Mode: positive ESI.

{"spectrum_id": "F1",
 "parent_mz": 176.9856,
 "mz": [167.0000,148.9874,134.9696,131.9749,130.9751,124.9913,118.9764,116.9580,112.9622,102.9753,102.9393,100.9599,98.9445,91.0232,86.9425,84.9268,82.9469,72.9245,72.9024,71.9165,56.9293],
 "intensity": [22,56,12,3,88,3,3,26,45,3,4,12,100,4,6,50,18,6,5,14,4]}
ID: Reads as inorganic or metal-containing ion. Confidence 0.80. It comes off at 573 s.

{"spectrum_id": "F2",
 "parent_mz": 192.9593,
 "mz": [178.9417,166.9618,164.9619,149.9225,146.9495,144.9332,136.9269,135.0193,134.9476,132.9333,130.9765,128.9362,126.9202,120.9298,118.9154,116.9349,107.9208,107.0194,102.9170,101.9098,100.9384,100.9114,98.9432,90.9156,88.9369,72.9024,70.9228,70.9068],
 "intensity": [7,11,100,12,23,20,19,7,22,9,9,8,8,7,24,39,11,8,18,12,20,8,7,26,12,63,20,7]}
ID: Reads as inorganic or metal-containing ion. Confidence 0.80. It comes off at 576 s.

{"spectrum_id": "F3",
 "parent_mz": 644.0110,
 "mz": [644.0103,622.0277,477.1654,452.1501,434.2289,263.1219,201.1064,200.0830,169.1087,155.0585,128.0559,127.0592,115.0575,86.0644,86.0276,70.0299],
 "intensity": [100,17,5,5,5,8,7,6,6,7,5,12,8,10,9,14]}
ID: Reads as inorganic or metal-containing ion. A better scan would help confirm this. Confidence 0.78. It comes off at 578 s.

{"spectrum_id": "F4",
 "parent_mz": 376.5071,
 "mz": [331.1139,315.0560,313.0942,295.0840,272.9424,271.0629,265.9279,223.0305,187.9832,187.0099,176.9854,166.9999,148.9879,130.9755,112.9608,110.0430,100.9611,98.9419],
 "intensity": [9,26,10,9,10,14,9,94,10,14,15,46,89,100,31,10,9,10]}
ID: Reads as inorganic or metal-containing ion. A better scan would help confirm this. Confidence 0.78. It comes off at 569 s.

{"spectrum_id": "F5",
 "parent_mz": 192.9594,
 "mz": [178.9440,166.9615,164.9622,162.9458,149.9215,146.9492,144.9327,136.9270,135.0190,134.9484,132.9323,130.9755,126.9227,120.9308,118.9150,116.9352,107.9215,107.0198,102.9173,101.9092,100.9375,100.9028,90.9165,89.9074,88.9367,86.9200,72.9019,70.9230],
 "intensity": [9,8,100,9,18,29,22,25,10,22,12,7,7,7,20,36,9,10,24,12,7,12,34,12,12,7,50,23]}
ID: Reads as inorganic or metal-containing ion. Confidence 0.80. It comes off at 570 s.

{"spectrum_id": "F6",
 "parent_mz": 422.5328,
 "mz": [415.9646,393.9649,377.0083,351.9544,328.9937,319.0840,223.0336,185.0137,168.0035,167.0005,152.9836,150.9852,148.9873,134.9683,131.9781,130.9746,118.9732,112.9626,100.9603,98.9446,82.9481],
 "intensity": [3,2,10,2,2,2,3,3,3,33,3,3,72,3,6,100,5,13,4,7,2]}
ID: Reads as inorganic or metal-containing ion. Confidence 0.80. It comes off at 577 s.

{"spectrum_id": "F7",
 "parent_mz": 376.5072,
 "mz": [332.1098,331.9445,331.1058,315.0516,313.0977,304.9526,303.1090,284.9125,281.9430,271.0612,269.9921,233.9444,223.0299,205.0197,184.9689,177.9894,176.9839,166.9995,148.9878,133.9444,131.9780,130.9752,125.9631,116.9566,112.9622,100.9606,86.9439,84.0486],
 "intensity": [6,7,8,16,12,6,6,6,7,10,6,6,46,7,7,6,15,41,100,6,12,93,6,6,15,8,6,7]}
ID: Reads as inorganic or metal-containing ion. A better scan would help confirm this. Confidence 0.78. It comes off at 574 s.

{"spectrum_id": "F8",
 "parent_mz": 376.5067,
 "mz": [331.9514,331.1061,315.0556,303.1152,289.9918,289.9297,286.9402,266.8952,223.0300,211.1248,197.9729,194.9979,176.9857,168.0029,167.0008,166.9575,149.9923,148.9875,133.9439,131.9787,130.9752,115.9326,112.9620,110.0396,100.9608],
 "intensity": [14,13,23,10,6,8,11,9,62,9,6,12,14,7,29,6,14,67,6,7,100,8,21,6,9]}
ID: Reads as inorganic or metal-containing ion. A better scan would help confirm this. Confidence 0.78. It comes off at 572 s.

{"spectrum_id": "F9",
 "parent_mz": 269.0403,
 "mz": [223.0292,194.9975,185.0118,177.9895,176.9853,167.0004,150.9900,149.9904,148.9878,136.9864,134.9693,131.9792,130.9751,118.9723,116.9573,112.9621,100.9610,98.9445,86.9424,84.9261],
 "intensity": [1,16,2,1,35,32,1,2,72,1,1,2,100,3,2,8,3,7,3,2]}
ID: Reads as inorganic or metal-containing ion. Confidence 0.80. It comes off at 573 s.

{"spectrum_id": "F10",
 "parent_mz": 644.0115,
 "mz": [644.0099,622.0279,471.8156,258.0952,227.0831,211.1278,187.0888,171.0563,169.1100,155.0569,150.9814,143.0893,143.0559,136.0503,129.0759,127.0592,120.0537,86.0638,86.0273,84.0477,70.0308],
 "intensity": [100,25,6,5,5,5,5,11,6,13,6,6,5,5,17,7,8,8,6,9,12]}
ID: Reads as inorganic or metal-containing ion. A better scan would help confirm this. Confidence 0.78. It comes off at 577 s.

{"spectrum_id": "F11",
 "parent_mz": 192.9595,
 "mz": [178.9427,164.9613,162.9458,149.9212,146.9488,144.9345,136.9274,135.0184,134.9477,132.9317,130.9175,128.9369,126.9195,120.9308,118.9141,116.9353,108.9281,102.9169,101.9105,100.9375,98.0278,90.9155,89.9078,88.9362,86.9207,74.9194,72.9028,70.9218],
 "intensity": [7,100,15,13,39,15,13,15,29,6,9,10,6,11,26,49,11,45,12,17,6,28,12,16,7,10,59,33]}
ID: Reads as inorganic or metal-containing ion. Confidence 0.80. It comes off at 577 s.

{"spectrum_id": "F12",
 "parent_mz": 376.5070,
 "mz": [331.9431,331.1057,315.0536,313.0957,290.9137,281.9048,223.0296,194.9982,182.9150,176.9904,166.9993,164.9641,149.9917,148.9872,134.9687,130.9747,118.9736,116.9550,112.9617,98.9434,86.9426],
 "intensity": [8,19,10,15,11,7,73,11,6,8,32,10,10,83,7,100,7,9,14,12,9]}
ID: Reads as inorganic or metal-containing ion. A better scan would help confirm this. Confidence 0.78. It comes off at 571 s.

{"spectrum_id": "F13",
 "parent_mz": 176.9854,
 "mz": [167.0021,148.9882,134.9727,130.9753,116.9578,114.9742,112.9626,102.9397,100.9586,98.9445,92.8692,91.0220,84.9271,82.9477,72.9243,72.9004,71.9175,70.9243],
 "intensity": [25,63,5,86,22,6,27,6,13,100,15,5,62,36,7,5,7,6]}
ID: Reads as inorganic or metal-containing ion. Confidence 0.80. It comes off at 569 s.

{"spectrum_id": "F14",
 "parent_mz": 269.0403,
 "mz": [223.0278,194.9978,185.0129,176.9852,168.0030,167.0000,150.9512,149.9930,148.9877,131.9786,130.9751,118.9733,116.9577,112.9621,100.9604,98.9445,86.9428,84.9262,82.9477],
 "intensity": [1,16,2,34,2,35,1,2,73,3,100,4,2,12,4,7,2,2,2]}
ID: Reads as inorganic or metal-containing ion. Confidence 0.80. It comes off at 577 s.

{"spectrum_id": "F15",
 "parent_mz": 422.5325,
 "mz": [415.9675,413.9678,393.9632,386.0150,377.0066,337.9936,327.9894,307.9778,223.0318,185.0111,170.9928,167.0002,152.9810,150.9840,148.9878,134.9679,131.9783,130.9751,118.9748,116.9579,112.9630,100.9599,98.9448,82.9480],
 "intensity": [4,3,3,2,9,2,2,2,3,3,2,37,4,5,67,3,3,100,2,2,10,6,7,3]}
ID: Reads as inorganic or metal-containing ion. Confidence 0.80. It comes off at 576 s.

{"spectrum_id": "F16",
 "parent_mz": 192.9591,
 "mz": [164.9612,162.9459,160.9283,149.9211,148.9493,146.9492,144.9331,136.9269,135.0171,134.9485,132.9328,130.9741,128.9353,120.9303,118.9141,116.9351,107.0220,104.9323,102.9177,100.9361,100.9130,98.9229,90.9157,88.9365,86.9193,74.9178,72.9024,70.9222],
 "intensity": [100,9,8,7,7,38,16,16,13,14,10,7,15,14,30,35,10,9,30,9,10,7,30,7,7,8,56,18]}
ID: Reads as inorganic or metal-containing ion. Confidence 0.80. It comes off at 579 s.

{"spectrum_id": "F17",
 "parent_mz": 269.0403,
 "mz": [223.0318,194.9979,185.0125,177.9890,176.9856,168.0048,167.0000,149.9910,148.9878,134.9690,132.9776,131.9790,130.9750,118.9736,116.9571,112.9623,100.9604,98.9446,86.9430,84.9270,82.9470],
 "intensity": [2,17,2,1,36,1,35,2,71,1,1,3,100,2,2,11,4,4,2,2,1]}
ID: Reads as inorganic or metal-containing ion. Confidence 0.80. It comes off at 571 s.

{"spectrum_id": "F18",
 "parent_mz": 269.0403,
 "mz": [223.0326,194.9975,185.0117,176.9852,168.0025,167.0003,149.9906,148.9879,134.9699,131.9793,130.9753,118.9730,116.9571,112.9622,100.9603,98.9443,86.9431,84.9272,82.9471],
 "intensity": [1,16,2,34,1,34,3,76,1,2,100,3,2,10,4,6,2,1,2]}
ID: Reads as inorganic or metal-containing ion. Confidence 0.80. It comes off at 572 s.

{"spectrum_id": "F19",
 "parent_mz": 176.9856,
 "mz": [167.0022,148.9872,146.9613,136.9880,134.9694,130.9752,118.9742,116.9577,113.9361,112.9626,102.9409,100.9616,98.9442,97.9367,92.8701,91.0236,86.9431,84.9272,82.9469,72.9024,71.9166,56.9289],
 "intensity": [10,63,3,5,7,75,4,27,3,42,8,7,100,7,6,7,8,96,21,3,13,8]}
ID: Reads as inorganic or metal-containing ion. Confidence 0.80. It comes off at 570 s.

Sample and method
Study organism: Skin microbe isolates
Acquired on: impact HD
Study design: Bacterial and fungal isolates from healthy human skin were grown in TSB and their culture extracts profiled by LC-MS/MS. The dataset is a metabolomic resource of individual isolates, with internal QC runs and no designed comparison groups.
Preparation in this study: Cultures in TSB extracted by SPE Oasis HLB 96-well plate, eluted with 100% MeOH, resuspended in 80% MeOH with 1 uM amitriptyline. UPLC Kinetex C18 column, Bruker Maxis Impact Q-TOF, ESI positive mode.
Material: culture extract of skin isolate
Extract: SPE HLB, 100% MeOH elution
Setting: human skin isolate
Medium: TSB
Title: Human Skin Microbiome Isolates
Keywords: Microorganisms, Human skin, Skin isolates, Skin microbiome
